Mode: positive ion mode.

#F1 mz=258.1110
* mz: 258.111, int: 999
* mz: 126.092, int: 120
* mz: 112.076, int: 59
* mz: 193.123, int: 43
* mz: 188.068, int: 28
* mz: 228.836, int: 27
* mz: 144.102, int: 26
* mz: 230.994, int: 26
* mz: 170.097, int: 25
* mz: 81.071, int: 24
[M+Na]+ of C13H17NO3; probably Phe-C4:0, CCCC(=O)NC(Cc1ccccc1)C(=O)O or a near isomer. Likely class: Carboxylic acids and derivatives. Another ion of the same compound would help confirm this. Confidence 0.72. tR 10.0 min.
Peak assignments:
81.071 = C6H9+
112.076 = C6H10NO+
126.092 = C7H12NO+
144.102 = C7H14NO2+
170.097 = C12H12N+ (loss of CH5NaO3)
188.068 = C9H11NNaO2+ (loss of C4H6O)
193.123 = C12H17O2+ (loss of CNNaO)
258.111 = C13H17NNaO3+ precursor

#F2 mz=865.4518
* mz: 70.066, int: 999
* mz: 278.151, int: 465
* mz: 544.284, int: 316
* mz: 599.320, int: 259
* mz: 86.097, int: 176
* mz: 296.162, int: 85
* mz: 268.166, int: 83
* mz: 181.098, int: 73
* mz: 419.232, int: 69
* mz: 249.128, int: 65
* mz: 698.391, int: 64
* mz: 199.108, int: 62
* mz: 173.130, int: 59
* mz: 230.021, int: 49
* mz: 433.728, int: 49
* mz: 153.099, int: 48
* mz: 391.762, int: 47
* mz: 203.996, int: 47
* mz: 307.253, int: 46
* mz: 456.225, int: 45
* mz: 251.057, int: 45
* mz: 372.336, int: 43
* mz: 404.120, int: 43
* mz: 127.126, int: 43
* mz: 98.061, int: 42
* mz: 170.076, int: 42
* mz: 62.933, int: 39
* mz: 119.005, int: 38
Best ion formula, uncertain: C40H65N8O11S+. Confidence 0.77. tR 10.0 min.
Peak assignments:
70.066 = C4H8N+
86.097 = C5H12N+
98.061 = C5H8NO+
170.076 = C7H12N3S+
173.130 = C8H17N2O2+
203.996 = C6H6NO5S+
268.166 = C13H22N3O3+
278.151 = C14H20N3O3+
296.162 = C14H22N3O4+
307.253 = C14H35N4OS+

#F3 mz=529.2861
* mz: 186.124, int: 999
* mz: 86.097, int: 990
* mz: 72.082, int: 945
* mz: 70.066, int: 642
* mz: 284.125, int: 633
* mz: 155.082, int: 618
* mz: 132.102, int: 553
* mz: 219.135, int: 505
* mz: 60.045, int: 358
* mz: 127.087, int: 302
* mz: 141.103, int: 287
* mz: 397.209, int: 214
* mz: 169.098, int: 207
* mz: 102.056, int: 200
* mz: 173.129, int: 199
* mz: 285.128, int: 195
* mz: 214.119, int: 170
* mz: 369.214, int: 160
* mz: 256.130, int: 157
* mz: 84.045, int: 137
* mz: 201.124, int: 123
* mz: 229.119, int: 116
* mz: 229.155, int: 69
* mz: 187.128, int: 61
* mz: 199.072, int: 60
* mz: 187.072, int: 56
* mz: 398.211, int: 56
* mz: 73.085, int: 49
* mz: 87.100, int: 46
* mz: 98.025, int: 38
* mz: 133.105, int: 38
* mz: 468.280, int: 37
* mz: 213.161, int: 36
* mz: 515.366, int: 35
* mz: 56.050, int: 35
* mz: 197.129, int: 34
Fragments with one fitting formula: 173.129 C8H17N2O2+, 169.098 C8H13N2O2+, 155.082 C7H11N2O2+, 141.103 C7H13N2O+, 132.102 C6H14NO2+, 127.087 C6H11N2O+, 102.056 C4H8NO2+, 86.097 C5H12N+. Often a marker: 86.097 (leucine or isoleucine immonium); isomers are possible. No formula scored well. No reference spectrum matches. tR 10.1 min.

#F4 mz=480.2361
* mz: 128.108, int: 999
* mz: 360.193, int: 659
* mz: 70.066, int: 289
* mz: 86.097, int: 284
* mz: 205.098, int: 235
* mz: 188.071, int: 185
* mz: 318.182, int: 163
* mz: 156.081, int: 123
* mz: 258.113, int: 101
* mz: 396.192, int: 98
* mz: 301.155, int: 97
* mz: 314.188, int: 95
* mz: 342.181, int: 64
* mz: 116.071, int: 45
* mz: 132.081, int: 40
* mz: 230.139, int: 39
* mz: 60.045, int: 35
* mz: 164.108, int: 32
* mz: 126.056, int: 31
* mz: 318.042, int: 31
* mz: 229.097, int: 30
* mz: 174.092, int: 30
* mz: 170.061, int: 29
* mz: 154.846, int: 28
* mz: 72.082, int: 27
Precursor loses C6H10O5 to 318.182. Fragments with one fitting formula: 156.081 C11H10N+, 128.108 C7H14NO+. No formula scored well. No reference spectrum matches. tR 10.1 min.

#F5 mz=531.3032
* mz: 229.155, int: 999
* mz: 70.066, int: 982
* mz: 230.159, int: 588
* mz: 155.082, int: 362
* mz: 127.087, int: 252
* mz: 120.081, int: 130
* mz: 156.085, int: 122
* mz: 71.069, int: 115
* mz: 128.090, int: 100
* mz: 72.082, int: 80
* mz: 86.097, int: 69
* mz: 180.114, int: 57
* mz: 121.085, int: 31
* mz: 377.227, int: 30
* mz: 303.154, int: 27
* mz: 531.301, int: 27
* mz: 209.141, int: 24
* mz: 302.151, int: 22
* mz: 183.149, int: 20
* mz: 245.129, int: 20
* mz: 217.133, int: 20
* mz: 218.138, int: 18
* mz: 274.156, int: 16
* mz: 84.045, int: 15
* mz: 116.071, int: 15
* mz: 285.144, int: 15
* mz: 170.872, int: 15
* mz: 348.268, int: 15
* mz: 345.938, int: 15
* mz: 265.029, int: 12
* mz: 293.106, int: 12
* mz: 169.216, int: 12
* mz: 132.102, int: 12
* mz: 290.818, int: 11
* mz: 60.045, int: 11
Best ion formula, uncertain: C27H40N5O6+. Likely class: Polypeptides. What was isolated is the M+1 isotope of that ion. Confidence 0.87. tR 10.1 min.

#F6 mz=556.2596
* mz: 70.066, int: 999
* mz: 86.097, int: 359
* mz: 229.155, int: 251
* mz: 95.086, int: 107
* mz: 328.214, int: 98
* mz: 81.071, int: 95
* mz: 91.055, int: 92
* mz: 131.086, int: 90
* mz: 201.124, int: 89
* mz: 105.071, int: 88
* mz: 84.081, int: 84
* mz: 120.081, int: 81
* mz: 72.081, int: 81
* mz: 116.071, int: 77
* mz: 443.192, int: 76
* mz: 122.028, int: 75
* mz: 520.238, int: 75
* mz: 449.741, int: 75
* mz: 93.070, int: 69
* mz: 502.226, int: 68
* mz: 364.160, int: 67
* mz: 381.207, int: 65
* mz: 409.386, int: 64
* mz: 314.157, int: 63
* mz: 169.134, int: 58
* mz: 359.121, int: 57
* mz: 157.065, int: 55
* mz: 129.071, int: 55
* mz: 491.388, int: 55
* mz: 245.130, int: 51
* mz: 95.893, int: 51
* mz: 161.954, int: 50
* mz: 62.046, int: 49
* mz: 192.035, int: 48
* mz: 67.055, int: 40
Best ion formula, uncertain: C27H42NO9S+. Another ion of the same compound would help confirm this. Confidence 0.79. tR 10.1 min.
Peak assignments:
70.066 = C4H8N+
72.081 = C4H10N+
81.071 = C6H9+
84.081 = C5H10N+
86.097 = C5H12N+
91.055 = C7H7+
93.070 = C7H9+
95.086 = C7H11+
105.071 = C8H9+
116.071 = C5H10NO2+
120.081 = C8H10N+
122.028 = C3H8NO2S+
129.071 = C10H9+
131.086 = C10H11+
157.065 = C11H9O+
328.214 = C17H30NO5+
381.207 = C24H29O4+
443.192 = C25H31O5S+
502.226 = C27H36NO6S+ (loss of 3 H2O)
520.238 = C27H38NO7S+ (loss of 2 H2O)

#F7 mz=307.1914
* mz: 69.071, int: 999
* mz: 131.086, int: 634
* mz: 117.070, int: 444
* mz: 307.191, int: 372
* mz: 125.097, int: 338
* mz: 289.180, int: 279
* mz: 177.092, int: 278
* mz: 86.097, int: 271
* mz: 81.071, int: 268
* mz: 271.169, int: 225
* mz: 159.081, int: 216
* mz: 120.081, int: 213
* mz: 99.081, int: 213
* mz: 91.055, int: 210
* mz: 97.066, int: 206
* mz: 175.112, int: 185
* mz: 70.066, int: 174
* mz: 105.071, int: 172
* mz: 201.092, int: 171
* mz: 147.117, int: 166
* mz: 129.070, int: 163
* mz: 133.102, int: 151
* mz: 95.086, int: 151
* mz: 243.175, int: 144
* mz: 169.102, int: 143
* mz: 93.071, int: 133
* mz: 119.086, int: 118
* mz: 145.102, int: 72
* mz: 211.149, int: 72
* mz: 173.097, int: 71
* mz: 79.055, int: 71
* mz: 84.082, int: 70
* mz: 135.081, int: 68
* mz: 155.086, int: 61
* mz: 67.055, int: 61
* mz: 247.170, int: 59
Precursor loses H2O to 289.180, 2 H2O to 271.169, CH2O2 + H2O to 243.175. Fragments with one fitting formula: 147.117 C11H15+, 145.102 C11H13+, 133.102 C10H13+, 131.086 C10H11+, 129.070 C10H9+, 125.097 C8H13O+, 120.081 C8H10N+, 119.086 C9H11+, 117.070 C9H9+, 105.071 C8H9+, 99.081 C6H11O+, 97.066 C6H9O+, 93.071 C7H9+, 91.055 C7H7+, 86.097 C5H12N+. Often a marker: 120.081 (phenylalanine immonium), 91.055 (benzyl or tropylium), 86.097 (leucine or isoleucine immonium); isomers are possible. No formula scored well. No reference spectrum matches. tR 10.1 min.

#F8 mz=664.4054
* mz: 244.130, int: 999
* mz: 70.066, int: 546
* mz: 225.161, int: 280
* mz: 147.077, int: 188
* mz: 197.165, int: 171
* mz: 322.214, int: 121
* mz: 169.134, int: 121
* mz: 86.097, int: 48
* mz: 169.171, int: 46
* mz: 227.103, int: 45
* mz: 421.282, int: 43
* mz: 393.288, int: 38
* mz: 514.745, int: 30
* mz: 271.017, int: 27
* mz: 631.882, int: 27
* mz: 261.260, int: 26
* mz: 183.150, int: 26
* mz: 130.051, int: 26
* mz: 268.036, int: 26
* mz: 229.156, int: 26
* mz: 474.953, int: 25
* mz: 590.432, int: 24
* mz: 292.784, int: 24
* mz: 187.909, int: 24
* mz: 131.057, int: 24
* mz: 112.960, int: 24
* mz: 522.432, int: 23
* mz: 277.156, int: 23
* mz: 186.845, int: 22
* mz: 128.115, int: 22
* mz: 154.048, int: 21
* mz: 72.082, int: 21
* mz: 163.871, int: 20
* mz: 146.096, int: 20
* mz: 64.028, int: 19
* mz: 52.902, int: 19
C32H54N7O8+; most likely C32H53N7O8 as [M+H]+. No structure assigned. Likely class: Carboxylic acids and derivatives. Confidence 0.79. tR 10.1 min.
Peak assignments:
70.066 = C4H8N+
86.097 = C5H12N+
147.077 = C5H11N2O3+
169.134 = C9H17N2O+
169.171 = C10H21N2+
197.165 = C11H21N2O+
225.161 = C12H21N2O2+
227.103 = C10H15N2O4+
244.130 = C10H18N3O4+
322.214 = C17H28N3O3+

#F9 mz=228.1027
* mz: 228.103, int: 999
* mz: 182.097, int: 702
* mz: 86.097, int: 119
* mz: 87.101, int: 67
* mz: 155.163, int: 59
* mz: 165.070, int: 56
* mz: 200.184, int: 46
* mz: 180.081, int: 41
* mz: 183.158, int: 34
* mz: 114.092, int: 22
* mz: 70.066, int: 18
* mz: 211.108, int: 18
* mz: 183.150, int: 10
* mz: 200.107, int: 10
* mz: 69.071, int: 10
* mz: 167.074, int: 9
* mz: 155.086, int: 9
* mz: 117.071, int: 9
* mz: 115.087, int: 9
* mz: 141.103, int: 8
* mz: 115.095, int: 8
Best ion formula, uncertain: C14H14NO2+. Confidence 0.80. tR 10.2 min.
Peak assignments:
165.070 = C13H9+ (loss of CH5NO2)
180.081 = C13H10N+ (loss of CH4O2)
182.097 = C13H12N+ (loss of CH2O2)
228.103 = C14H14NO2+ precursor

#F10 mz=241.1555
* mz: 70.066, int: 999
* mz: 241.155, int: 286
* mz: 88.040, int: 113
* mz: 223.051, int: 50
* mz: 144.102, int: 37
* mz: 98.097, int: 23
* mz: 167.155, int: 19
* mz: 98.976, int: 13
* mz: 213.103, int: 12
C12H21N2O3+; most likely C12H20N2O3 as [M+H]+. No structure assigned. Likely class: Carboxylic acids and derivatives. Confidence 0.72. tR 10.2 min.
Chance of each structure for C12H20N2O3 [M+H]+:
O=C(NC1(C(=O)O)CCCCC1)C1CCCN1, p=0.41
other, p=0.59
Peak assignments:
70.066 = C4H8N+
88.040 = C3H6NO2+
241.155 = C12H21N2O3+ precursor

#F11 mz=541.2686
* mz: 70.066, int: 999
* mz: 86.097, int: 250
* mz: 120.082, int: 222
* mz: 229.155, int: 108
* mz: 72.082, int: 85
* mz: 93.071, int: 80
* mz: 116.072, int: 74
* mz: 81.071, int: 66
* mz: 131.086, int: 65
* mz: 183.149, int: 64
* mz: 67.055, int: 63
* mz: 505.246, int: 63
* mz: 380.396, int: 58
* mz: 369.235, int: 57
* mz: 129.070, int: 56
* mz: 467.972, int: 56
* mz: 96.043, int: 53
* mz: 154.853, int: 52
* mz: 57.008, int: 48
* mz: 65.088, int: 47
Fragments with one fitting formula: 131.086 C10H11+, 129.070 C10H9+, 120.082 C8H10N+. Often a marker: 120.082 (phenylalanine immonium); isomers are possible. No formula scored well. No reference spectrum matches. tR 10.2 min.

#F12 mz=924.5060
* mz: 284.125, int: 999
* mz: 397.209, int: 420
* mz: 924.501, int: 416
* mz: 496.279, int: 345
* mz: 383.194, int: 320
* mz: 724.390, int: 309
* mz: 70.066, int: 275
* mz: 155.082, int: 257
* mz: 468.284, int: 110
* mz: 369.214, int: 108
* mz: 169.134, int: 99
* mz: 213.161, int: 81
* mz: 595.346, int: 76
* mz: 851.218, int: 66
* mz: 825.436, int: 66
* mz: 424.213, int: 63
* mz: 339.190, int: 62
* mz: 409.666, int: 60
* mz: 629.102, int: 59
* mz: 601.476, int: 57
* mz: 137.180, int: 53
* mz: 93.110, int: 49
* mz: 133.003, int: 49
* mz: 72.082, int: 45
Fragments with one fitting formula: 169.134 C9H17N2O+, 155.082 C7H11N2O2+. No formula scored well. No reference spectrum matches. tR 10.2 min.

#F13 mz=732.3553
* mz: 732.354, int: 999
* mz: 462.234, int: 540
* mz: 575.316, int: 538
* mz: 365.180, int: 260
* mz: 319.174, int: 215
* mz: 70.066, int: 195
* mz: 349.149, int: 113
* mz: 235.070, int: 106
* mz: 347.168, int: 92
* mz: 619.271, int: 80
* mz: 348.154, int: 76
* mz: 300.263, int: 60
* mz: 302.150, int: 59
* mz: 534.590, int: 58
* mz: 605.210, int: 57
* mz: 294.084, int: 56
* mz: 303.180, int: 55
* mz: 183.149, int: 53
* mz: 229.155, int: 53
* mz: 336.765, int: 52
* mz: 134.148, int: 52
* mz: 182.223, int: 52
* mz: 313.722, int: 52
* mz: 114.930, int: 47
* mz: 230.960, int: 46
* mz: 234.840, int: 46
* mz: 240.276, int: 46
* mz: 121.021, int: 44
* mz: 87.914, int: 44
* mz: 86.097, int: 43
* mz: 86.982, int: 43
C32H51N7NaO11+; most likely C32H51N7O11 as [M+Na]+. No structure assigned. Another ion of the same compound would help confirm this. Confidence 0.75. tR 10.2 min.
Peak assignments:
70.066 = C4H8N+
86.097 = C5H12N+
183.149 = C10H19N2O+
229.155 = C11H21N2O3+
235.070 = C9H12N2NaO4+
348.154 = C15H23N3NaO5+
619.271 = C26H40N6NaO10+
732.354 = C32H51N7NaO11+ precursor

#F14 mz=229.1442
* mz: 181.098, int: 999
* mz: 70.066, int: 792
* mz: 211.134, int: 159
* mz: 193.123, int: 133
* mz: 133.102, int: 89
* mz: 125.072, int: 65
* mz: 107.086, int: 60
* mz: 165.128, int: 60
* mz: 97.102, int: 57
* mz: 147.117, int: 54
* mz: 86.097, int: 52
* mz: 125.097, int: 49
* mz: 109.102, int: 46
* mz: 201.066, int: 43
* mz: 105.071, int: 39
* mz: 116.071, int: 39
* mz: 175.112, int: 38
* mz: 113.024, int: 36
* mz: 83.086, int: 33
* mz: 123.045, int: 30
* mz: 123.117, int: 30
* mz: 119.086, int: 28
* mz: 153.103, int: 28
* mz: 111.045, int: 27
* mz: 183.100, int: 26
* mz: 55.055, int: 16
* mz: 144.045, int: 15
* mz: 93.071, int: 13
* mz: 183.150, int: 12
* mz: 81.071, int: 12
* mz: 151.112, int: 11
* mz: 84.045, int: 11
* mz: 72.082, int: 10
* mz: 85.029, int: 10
Precursor loses H2O to 211.134, 2 H2O to 193.123. Fragments with one fitting formula: 165.128 C11H17O+, 107.086 C8H11+, 97.102 C7H13+, 86.097 C5H12N+. No formula scored well. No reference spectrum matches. tR 10.2 min.

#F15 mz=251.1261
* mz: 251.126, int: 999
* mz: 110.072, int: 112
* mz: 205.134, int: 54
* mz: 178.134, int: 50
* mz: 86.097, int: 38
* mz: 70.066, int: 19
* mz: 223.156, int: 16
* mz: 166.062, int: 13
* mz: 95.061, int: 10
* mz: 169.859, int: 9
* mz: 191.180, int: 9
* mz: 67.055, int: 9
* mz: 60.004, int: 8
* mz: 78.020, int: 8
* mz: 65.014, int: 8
Fragments with one fitting formula: 110.072 C5H8N3+, 95.061 C5H7N2+, 86.097 C5H12N+. Often a marker: 110.072 (histidine immonium), 86.097 (leucine or isoleucine immonium); isomers are possible. No formula scored well. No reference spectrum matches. tR 10.2 min.

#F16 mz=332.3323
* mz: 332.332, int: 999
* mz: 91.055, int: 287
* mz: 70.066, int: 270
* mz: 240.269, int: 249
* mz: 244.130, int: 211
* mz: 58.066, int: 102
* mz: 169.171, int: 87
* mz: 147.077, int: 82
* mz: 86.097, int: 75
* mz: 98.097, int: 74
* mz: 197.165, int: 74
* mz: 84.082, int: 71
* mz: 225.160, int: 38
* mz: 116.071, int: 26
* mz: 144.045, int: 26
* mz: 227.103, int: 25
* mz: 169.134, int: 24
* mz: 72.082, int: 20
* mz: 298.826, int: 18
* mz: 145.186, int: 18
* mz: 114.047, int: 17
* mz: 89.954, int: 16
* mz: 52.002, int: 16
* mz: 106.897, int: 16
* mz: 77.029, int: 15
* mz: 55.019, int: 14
[M]+ of C23H42N; a weak lead is Benzyl-dimethyl-tetradecylammonium, CCCCCCCCCCCCCC[N+](C)(C)Cc1ccccc1 or something close to it. Likely class: Benzene and substituted derivatives. Confidence 0.53. tR 10.2 min.
Chance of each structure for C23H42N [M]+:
Benzyl-dimethyl-tetradecylammonium, CCCCCCCCCCCCCC[N+](C)(C)Cc1ccccc1, p=0.53
other, p=0.47
Peak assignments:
58.066 = C3H8N+
70.066 = C4H8N+
72.082 = C4H10N+
84.082 = C5H10N+
86.097 = C5H12N+
91.055 = C7H7+
98.097 = C6H12N+
240.269 = C16H34N+ (loss of C7H8)
332.332 = C23H42N+ precursor

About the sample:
Organism: Bacillus amyloliquefaciens
Acquired on: Q Exactive
Preparation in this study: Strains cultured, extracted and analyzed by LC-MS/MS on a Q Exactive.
Strain: GZYCT-4
Study: Tiny Earth JGI strains Batch 1
